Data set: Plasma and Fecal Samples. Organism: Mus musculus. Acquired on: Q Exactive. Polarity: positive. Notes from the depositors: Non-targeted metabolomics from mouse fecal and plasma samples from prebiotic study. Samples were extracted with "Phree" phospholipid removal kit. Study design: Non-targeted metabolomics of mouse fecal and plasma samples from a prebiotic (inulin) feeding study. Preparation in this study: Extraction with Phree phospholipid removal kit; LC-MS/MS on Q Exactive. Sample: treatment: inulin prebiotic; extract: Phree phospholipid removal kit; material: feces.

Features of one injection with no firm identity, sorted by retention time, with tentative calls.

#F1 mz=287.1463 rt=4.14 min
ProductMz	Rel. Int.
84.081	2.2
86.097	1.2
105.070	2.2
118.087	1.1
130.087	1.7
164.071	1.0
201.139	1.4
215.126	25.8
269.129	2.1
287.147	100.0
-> Ion formula probably C12H24NaO6+. A better scan would help confirm this.
Annotated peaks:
  287.147 = C12H24NaO6+ (precursor)
  215.126 = C9H20NaO4+ (C3H4O2 lost)
  105.070 = C8H9+ (C4H15NaO6 lost)

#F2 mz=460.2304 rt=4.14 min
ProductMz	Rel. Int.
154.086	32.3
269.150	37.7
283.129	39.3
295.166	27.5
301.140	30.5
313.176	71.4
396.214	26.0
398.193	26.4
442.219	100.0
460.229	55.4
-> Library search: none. Candidate ion formulas, none certain: C20H34N3O9+ (100% of fragment height). Top candidate: [M+H]+ of C20H33N3O9. Under C20H34N3O9+: fragments: 442.219 C20H32N3O8+, 398.193 C18H28N3O7+, 396.214 C19H30N3O6+, 313.176 C15H25N2O5+, 301.140 C13H21N2O6+, 295.166 C15H23N2O4+, 283.129 C13H19N2O5+, 269.150 C13H21N2O4+, 154.086 C8H12NO2+. Mass differences fit CH2O2 + H2O to 396.214.

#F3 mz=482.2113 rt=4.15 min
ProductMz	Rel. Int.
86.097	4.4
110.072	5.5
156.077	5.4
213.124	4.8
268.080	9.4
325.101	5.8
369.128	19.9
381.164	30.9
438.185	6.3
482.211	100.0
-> Ion formula probably C20H33N3NaO9+.
Annotated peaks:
  482.211 = C20H33N3NaO9+ (precursor)
  438.185 = C18H29N3NaO8+ (C2H4O lost)
  381.164 = C16H26N2NaO7+ (C4H7NO2 lost)
  369.128 = C14H22N2NaO8+ (C6H11NO lost)
  325.101 = C12H18N2NaO7+ (C8H15NO2 lost)
  268.080 = C10H15NNaO6+
  213.124 = C10H17N2O3+
  156.077 = C6H10N3O2+
  110.072 = C5H8N3+
  86.097 = C5H12N+
